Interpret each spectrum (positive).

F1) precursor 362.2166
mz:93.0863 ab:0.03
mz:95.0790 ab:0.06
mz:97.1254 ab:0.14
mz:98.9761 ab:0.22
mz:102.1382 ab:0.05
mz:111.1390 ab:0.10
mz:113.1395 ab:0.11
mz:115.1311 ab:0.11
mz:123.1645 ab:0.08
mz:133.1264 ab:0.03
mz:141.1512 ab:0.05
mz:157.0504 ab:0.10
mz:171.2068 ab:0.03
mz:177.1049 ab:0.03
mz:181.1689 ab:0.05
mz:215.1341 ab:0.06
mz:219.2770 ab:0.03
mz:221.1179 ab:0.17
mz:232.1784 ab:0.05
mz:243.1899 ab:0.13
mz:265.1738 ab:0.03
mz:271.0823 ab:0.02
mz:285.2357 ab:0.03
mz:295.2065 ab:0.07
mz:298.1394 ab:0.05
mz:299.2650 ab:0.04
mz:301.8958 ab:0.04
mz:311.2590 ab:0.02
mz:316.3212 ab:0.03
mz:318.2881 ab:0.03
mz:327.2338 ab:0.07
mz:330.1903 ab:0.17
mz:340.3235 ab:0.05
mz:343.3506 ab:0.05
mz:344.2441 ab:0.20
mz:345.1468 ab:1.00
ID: The ion is C17H32NO7+. This scan alone may not settle the call. Some main peaks are unassigned, so the spectrum may be mixed. Eluted at 2.5 min.

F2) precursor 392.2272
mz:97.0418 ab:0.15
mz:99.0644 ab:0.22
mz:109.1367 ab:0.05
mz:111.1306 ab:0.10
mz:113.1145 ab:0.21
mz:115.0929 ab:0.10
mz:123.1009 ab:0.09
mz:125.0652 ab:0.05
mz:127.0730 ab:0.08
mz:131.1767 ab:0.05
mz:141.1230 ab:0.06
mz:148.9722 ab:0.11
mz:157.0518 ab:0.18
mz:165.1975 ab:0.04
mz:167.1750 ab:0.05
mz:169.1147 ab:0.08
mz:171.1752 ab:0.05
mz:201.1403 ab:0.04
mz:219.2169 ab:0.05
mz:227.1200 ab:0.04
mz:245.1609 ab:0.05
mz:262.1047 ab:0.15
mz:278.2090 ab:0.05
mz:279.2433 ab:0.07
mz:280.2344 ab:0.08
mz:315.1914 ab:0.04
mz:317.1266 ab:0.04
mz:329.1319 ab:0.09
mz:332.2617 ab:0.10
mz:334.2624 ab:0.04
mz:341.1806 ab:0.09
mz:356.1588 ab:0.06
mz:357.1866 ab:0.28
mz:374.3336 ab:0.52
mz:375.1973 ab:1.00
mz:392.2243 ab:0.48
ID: Ion formula probably C19H30N5O4+. This scan alone may not settle the call. Eluted at 1.8 min.

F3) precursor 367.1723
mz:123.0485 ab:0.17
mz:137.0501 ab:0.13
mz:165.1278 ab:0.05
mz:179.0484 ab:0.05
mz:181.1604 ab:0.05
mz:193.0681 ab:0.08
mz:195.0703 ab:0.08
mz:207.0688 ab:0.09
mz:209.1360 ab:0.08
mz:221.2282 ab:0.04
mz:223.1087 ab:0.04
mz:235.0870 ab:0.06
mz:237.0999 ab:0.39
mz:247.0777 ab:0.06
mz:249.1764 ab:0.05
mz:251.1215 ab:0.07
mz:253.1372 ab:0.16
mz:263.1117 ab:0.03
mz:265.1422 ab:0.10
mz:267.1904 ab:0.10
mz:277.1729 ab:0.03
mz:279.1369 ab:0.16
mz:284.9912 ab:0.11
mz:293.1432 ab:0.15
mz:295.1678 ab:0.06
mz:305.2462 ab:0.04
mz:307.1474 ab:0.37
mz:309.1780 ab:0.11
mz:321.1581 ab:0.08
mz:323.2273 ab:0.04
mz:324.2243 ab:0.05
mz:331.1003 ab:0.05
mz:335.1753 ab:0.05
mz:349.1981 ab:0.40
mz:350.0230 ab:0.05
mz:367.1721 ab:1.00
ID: Ion formula probably C17H28NaO7+. This scan alone may not settle the call. Some main peaks are unassigned, so the spectrum may be mixed. Eluted at 2.8 min.

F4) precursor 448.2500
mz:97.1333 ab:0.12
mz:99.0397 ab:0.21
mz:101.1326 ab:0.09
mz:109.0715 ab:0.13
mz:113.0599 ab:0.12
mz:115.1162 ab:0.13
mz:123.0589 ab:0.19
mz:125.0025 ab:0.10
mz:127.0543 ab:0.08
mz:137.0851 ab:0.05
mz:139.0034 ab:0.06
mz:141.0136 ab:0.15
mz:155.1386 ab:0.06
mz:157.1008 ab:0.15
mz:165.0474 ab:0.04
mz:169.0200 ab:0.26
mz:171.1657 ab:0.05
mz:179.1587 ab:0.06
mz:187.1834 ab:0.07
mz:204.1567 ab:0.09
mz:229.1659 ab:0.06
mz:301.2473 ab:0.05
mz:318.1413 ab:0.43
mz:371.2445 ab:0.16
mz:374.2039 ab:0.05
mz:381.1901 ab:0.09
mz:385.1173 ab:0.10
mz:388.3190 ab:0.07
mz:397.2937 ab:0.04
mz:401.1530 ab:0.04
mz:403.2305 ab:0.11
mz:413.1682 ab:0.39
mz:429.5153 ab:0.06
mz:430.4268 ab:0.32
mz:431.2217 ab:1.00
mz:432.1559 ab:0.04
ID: Fragments with one fitting formula: 157.1008 C12H13+, 127.0543 C10H7+, 113.0599 C6H9O2+, 101.1326 C7H17+. Eluted at 1.6 min.

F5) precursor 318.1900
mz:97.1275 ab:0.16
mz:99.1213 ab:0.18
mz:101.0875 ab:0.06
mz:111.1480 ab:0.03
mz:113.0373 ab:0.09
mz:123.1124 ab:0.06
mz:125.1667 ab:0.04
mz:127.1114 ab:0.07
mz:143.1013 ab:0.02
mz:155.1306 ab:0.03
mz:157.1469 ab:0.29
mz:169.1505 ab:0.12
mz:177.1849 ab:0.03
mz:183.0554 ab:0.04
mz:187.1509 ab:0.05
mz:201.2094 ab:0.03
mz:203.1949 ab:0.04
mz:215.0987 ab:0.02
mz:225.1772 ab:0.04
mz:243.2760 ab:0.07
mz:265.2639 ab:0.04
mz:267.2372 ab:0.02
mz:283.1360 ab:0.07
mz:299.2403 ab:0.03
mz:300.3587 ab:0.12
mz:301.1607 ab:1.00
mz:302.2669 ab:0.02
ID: The ion is C15H28NO6+. This scan alone may not settle the call. Eluted at 2.4 min.

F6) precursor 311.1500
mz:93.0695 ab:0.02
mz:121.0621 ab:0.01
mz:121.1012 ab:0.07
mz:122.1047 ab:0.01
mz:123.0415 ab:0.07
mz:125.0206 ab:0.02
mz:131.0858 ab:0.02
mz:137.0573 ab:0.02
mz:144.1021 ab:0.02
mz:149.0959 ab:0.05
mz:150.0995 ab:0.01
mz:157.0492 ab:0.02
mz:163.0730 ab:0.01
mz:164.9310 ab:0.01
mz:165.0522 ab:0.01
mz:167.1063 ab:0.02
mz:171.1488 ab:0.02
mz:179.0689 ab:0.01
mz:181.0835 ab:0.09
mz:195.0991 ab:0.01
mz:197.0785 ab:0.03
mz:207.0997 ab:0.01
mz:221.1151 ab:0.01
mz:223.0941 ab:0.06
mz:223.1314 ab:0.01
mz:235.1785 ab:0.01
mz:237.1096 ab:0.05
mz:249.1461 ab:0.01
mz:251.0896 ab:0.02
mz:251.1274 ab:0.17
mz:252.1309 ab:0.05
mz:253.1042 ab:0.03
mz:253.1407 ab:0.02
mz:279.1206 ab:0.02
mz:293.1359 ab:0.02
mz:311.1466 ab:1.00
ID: Fragments with one fitting formula: 149.0959 C10H13O+, 144.1021 C7H14NO2+, 131.0858 C10H11+, 121.1012 C9H13+, 93.0695 C7H9+. Eluted at 2.8 min.

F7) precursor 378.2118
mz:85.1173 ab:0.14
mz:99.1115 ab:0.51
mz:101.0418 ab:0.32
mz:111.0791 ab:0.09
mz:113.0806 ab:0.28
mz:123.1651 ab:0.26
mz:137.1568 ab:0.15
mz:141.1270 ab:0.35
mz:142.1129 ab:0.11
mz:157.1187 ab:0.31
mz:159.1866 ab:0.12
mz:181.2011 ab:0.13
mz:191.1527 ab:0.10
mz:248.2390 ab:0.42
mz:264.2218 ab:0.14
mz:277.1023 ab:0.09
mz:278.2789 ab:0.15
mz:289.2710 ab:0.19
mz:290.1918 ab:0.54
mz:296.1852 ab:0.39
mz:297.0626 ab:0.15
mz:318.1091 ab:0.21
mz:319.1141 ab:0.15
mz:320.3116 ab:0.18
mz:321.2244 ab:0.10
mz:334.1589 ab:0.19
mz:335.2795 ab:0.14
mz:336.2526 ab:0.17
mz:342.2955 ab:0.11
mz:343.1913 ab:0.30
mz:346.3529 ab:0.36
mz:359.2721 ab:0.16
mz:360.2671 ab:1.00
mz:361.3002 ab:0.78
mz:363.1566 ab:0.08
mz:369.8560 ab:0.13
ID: Ion formula probably C17H32NO8+. Another ion of the same compound would help confirm this. Eluted at 2.7 min.

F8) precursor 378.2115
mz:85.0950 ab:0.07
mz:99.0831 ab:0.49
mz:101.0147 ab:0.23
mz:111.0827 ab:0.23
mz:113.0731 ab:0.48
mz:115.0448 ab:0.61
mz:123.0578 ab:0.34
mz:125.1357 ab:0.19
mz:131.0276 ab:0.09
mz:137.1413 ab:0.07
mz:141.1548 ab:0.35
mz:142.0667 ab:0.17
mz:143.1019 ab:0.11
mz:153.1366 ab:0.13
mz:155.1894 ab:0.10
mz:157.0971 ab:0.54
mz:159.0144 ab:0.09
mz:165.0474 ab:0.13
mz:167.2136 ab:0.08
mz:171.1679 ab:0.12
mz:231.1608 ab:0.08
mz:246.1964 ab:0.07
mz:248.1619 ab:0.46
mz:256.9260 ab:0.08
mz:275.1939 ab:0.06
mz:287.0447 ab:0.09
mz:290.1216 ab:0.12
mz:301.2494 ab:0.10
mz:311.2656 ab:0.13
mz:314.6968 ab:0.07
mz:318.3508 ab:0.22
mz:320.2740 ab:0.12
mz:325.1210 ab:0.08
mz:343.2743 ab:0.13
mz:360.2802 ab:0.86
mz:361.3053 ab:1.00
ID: Ion formula probably C17H32NO8+. This scan alone may not settle the call. Some main peaks are unassigned, so the spectrum may be mixed. Eluted at 1.7 min.

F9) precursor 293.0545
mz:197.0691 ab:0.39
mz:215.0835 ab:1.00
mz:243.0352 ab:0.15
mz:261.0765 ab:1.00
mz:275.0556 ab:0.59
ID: Reads as inorganic or metal-containing ion. This scan alone may not settle the call. Eluted at 2.3 min.

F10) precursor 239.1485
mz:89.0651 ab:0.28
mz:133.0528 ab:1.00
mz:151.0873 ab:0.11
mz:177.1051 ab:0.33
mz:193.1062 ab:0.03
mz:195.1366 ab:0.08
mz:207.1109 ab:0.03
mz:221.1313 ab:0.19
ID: The ion is C10H23O6+. This scan alone may not settle the call. Some main peaks are unassigned, so the spectrum may be mixed. Eluted at 2.5 min.

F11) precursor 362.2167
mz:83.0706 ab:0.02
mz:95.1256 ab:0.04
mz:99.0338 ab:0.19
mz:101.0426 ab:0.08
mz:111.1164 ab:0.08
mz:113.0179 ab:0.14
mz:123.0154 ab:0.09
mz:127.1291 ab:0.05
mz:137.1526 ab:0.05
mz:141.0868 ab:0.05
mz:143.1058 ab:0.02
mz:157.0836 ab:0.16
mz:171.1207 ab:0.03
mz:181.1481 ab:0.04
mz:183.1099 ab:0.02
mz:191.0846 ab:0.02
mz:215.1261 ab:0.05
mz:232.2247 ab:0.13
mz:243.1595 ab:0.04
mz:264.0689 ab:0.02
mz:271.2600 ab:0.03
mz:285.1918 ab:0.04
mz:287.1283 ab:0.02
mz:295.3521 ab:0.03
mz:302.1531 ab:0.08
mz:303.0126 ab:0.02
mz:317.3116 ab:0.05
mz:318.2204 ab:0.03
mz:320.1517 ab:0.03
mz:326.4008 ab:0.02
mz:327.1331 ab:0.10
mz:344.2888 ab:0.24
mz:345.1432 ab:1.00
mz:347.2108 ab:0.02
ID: The ion is C17H32NO7+. This scan alone may not settle the call. Some main peaks are unassigned, so the spectrum may be mixed. Eluted at 1.7 min.

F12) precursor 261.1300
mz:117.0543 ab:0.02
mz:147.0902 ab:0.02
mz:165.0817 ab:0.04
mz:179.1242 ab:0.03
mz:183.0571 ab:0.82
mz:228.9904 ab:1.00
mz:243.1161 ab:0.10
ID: The ion is C10H22NaO6+. Another ion of the same compound would help confirm this. Some main peaks are unassigned, so the spectrum may be mixed. Eluted at 2.7 min.

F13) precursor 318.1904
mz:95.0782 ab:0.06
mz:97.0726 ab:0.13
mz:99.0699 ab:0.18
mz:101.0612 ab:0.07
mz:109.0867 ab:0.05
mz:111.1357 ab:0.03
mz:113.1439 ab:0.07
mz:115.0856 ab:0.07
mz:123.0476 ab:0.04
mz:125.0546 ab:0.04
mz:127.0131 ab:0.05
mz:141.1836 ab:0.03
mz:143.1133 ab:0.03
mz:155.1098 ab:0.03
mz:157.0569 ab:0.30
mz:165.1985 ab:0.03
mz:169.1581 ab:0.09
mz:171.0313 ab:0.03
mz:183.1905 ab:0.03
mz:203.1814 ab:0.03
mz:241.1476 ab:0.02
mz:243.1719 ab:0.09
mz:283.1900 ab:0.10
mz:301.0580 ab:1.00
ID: The ion is C15H28NO6+. This scan alone may not settle the call. Some main peaks are unassigned, so the spectrum may be mixed. Eluted at 1.7 min.

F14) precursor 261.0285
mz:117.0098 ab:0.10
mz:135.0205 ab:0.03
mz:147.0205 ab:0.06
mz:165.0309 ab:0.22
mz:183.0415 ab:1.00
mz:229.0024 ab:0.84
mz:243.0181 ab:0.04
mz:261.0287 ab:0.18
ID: Reads as metal adduct ion. Eluted at 2.4 min.

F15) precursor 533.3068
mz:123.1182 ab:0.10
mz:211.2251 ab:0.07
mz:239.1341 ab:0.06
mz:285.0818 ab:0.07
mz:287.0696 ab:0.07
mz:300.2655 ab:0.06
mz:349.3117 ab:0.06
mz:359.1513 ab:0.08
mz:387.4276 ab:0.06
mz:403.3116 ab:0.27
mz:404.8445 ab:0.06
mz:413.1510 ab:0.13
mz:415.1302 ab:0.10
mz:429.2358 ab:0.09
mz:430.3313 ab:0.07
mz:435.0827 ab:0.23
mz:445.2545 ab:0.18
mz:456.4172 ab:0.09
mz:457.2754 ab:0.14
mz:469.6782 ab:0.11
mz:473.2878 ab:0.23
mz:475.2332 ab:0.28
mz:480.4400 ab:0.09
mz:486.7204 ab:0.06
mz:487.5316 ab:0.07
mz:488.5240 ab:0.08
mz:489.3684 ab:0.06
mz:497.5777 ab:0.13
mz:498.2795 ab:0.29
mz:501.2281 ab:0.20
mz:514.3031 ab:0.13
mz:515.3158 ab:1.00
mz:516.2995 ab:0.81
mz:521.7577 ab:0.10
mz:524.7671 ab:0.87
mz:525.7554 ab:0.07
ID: Ion formula probably C30H45O8+. This scan alone may not settle the call. Some main peaks are unassigned, so the spectrum may be mixed. Eluted at 2.2 min.

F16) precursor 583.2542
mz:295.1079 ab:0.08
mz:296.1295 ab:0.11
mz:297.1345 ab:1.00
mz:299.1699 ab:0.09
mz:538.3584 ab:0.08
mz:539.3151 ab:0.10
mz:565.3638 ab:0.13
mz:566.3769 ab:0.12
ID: Ion formula probably C33H35N4O6+. Eluted at 2.4 min.
Fragment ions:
- 299.1699 = C13H23N4O4+
- 297.1345 = C16H17N4O2+
- 296.1295 = C21H16N2+•
- 295.1079 = C17H15N2O3+

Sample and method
Mass spectrometer: LTQ Velos ETD
Preparation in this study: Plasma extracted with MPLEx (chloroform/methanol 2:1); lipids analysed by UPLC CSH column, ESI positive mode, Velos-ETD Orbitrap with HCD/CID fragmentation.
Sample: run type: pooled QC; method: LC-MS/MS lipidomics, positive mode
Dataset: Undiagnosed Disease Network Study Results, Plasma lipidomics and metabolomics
